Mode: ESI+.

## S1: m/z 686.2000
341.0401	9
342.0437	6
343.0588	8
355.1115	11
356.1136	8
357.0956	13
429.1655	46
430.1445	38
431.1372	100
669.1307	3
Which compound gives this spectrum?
Likely siloxane background ion. This scan alone may not settle the call. Elutes at 3699 s.

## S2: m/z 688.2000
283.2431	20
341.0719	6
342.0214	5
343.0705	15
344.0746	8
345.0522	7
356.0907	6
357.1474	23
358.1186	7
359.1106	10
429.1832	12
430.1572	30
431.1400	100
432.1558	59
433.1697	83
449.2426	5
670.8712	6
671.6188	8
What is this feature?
Formula candidates: C29H39NO16P+ (91% of fragment height); C36H34NO13+ (88% of fragment height). Elutes at 3704 s.

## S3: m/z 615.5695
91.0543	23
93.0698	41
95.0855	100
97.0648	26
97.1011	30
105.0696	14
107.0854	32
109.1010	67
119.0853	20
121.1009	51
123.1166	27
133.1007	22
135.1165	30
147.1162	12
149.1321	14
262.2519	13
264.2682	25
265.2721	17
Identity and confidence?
Formula candidates: C41H75O3+ (84% of fragment height); C36H75N2O5+ (96% of fragment height). Top candidate: [M+H]+ of C41H74O3. Under C41H75O3+: assigned ions: 149.1321 C11H17+, 147.1162 C11H15+, 135.1165 C10H15+, 133.1007 C10H13+, 123.1166 C9H15+, 121.1009 C9H13+, 119.0853 C9H11+, 109.1010 C8H13+, 107.0854 C8H11+, 105.0696 C8H9+, 97.1011 C7H13+, 97.0648 C6H9O+, 95.0855 C7H11+, 93.0698 C7H9+, 91.0543 C7H7+. Elutes at 3707 s.

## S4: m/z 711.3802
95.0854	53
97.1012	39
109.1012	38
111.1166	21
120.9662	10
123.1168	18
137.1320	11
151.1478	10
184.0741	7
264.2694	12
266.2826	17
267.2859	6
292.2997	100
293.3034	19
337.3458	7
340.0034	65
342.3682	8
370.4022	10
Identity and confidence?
Fragments with one fitting formula: 151.1478 C11H19+, 137.1320 C10H17+, 123.1168 C9H15+, 111.1166 C8H15+, 109.1012 C8H13+, 97.1012 C7H13+, 95.0854 C7H11+. Elutes at 3710 s.

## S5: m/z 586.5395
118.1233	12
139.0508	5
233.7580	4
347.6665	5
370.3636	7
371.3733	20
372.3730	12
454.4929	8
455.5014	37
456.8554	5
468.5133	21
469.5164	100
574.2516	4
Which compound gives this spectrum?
Best ion formula, uncertain: C35H72NO5+. This scan alone may not settle the call. Elutes at 3711 s.

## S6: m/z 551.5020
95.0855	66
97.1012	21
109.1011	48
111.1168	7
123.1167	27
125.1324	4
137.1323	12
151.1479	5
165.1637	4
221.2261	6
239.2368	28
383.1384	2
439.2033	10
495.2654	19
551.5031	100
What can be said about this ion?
Ion formula C35H67O4+; adduct and structure open. Class: Glycerolipids. Elutes at 3714 s.
Annotated peaks: 551.5031 precursor | 239.2368 C16H31O+ | 221.2261 C16H29+ | 165.1637 C12H21+ | 151.1479 C11H19+ | 137.1323 C10H17+ | 125.1324 C9H17+ | 123.1167 C9H15+ | 111.1168 C8H15+ | 109.1011 C8H13+ | 97.1012 C7H13+ | 95.0855 C7H11+

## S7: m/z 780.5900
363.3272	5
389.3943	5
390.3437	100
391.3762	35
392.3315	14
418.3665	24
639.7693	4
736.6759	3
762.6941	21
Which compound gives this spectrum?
Best ion formula, uncertain: C45H83NO7P+. This scan alone may not settle the call. Elutes at 3721 s.

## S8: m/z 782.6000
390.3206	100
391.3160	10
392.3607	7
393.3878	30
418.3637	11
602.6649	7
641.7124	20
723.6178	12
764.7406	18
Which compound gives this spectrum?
Ion formula C45H85NO7P+; adduct and structure open. This scan alone may not settle the call. Elutes at 3728 s.

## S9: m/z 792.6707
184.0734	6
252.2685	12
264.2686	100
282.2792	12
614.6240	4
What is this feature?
Probably HexCer 42:2;O2, C48H91NO8, as [M+H-H2O]+. Elutes at 3728 s.
Annotated peaks: 614.6240 C42H80NO+ | 282.2792 C18H36NO+ | 264.2686 C18H34N+ | 252.2685 C17H34N+

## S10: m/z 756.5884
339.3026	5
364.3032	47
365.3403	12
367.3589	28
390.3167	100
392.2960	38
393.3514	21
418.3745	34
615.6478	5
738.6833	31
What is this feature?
Best ion formula, uncertain: C43H83NO7P+. Elutes at 3731 s.
Annotated peaks: 392.2960 C27H38NO+ | 390.3167 C28H40N+ | 367.3589 C24H47O2+ | 365.3403 C24H45O2+ | 339.3026 C25H39+

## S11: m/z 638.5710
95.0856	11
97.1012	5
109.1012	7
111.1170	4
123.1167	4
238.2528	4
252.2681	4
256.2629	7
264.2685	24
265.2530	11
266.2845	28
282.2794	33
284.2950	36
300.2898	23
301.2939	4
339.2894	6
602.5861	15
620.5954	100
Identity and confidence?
Ion formula C39H76NO5+; adduct and structure open. Class: Glycerolipids. Elutes at 3732 s.
Annotated peaks: 339.2894 C21H39O3+ | 300.2898 C18H38NO2+ | 284.2950 C18H38NO+ | 282.2794 C18H36NO+ | 266.2845 C18H36N+ | 265.2530 C18H33O+ | 264.2685 C18H34N+ | 256.2629 C16H34NO+ | 252.2681 C17H34N+ | 238.2528 C16H32N+ | 123.1167 C9H15+ | 109.1012 C8H13+ | 97.1012 C7H13+ | 95.0856 C7H11+

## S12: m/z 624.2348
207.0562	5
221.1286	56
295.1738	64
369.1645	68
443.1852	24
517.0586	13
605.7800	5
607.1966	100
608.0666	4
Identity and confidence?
Likely siloxane background ion. This scan alone may not settle the call. Elutes at 3734 s.

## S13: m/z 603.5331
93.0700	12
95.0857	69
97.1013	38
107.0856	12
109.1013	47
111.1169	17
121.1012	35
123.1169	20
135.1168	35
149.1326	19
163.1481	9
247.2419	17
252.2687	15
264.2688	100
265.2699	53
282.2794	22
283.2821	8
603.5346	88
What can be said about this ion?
Best ion formula, uncertain: C39H71O4+. This scan alone may not settle the call. Elutes at 3737 s.
Annotated peaks: 603.5346 precursor | 247.2419 C18H31+ | 163.1481 C12H19+ | 149.1326 C11H17+ | 135.1168 C10H15+ | 123.1169 C9H15+ | 121.1012 C9H13+ | 111.1169 C8H15+ | 109.1013 C8H13+ | 107.0856 C8H11+ | 97.1013 C7H13+ | 95.0857 C7H11+ | 93.0700 C7H9+

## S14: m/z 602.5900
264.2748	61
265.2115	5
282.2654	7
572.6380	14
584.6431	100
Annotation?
Ion formula C40H76NO2+; adduct and structure open. This scan alone may not settle the call. Much of the strong signal is not assigned to this ion. Elutes at 3740 s.

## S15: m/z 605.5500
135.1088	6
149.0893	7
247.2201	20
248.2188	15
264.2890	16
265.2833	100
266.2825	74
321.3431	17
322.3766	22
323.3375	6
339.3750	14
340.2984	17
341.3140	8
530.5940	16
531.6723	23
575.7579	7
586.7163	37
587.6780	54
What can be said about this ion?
Ion formula C39H73O4+; adduct and structure open. This scan alone may not settle the call. Elutes at 3746 s.

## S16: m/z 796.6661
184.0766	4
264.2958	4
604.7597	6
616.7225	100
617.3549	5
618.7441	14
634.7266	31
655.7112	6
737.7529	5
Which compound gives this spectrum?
Ion formula C47H90NO8+; adduct and structure open. This scan alone may not settle the call. Much of the strong signal is not assigned to this ion. Elutes at 3752 s.

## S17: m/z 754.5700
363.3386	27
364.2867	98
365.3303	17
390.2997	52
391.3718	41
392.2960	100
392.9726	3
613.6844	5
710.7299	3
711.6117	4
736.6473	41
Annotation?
Best ion formula, uncertain: C41H82NNaO7P+. This ion alone may not settle the call. Elutes at 3752 s.
Annotated peaks: 392.2960 C27H38NO+

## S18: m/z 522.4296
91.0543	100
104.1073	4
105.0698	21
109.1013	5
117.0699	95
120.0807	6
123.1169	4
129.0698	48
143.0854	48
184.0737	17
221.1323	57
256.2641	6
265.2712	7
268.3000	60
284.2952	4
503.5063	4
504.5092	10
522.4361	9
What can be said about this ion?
Formula candidates: C35H56NO2+ (86% of fragment height). Under C35H56NO2+: fragments: 284.2952 C18H38NO+, 268.3000 C18H38N+, 256.2641 C16H34NO+, 221.1323 C17H17+, 143.0854 C11H11+, 129.0698 C10H9+, 123.1169 C9H15+, 120.0807 C8H10N+, 117.0699 C9H9+, 109.1013 C8H13+, 105.0698 C8H9+, 104.1073 C5H14NO+, 91.0543 C7H7+. Elutes at 3756 s.

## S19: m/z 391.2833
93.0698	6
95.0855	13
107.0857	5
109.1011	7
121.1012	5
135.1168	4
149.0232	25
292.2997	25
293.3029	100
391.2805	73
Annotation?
Fragments with one fitting formula: 121.1012 C9H13+, 109.1011 C8H13+, 107.0857 C8H11+, 95.0855 C7H11+, 93.0698 C7H9+. Elutes at 3757 s.

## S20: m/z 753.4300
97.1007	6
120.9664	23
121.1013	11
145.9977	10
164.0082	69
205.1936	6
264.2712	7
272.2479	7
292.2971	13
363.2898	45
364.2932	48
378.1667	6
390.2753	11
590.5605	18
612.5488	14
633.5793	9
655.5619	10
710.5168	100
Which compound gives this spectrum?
Fragments with one fitting formula: 121.1013 C9H13+, 97.1007 C7H13+. Elutes at 3768 s.

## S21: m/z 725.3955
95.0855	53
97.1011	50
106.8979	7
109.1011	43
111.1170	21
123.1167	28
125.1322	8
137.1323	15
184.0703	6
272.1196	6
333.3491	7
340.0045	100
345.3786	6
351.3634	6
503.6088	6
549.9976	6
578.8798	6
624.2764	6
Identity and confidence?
Fragments with one fitting formula: 137.1323 C10H17+, 125.1322 C9H17+, 123.1167 C9H15+, 111.1170 C8H15+, 109.1011 C8H13+, 97.1011 C7H13+, 95.0855 C7H11+. Elutes at 3769 s.

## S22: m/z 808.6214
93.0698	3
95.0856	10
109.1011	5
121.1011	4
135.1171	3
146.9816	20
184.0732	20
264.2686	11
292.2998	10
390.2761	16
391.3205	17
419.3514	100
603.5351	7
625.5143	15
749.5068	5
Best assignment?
Best ion formula, uncertain: C47H87NO7P+. This scan alone may not settle the call. Elutes at 3773 s.
Annotated peaks: 625.5143 C34H74O7P+ | 603.5351 C39H71O4+ | 419.3514 C27H47O3+ | 391.3205 C25H43O3+ | 390.2761 C20H41NO4P+ | 292.2998 C20H38N+ | 264.2686 C18H34N+ | 184.0732 C5H15NO4P+ | 121.1011 C9H13+ | 109.1011 C8H13+ | 95.0856 C7H11+

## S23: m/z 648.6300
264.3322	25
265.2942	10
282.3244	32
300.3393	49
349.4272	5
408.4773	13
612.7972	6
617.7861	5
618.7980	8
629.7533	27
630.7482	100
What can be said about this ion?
Ion formula C42H82NO3+; adduct and structure open. This scan alone may not settle the call. Much of the strong signal is not assigned to this ion. Elutes at 3787 s.

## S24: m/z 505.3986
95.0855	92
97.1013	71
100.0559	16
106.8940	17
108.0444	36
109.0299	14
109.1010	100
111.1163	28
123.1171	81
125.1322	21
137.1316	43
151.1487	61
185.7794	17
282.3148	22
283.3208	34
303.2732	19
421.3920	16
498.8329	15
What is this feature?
Formula candidates: C30H53N2O4+ (69% of fragment height). Top candidate: [M+H]+ of C30H52N2O4. Under C30H53N2O4+: main product ions: 282.3148 C19H40N+, 151.1487 C11H19+, 137.1316 C10H17+, 125.1322 C9H17+, 123.1171 C9H15+, 111.1163 C8H15+, 109.1010 C8H13+, 108.0444 C6H6NO+, 97.1013 C7H13+, 95.0855 C7H11+. Elutes at 3791 s.

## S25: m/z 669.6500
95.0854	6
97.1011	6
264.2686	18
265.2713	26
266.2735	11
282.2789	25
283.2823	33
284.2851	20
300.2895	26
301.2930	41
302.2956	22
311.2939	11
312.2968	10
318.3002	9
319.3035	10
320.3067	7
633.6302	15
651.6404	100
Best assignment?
Ion C41H85N2O4+, likely [M+H]+ of C41H84N2O4; structure open. Elutes at 3792 s.
Annotated peaks: 651.6404 C41H83N2O3+ loss of H2O | 633.6302 C41H81N2O2+ loss of 2 H2O | 318.3002 C18H40NO3+ | 311.2939 C20H39O2+ | 302.2956 C22H38+• | 300.2895 C18H38NO2+ | 282.2789 C18H36NO+ | 264.2686 C18H34N+ | 97.1011 C7H13+ | 95.0854 C7H11+
Candidates for C41H84N2O4 [M+H]+, with the chance of each: CCCCCCCCCCCCCCC(O)C(O)C(CO)NC(=O)CCCCCCCCCCCCCCCCCCCCCCN (in silico), p=0.09 | CCCCCCCCCCCCCCCCCCCCCCNC(=O)NC(CO)C(O)C(O)CCCCCCCCCCCCCC (in silico), p=0.03 | CCCCCCCCCCCCCCC(O)C(O)C(CO)NC(=O)CCCCCCCCN(CCCCCCC)CCCCCCC (in silico), p=0.03 | none of these, p=0.85

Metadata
Sample origin: Homo sapiens
MS platform: LTQ Orbitrap Velos
Method: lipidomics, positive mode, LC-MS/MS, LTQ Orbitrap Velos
Material: primary human airway epithelial cells
Time: 12 h
Treatment: icMERS-CoV infection
Extract: MPLEx chloroform/methanol, lipid phase
Study: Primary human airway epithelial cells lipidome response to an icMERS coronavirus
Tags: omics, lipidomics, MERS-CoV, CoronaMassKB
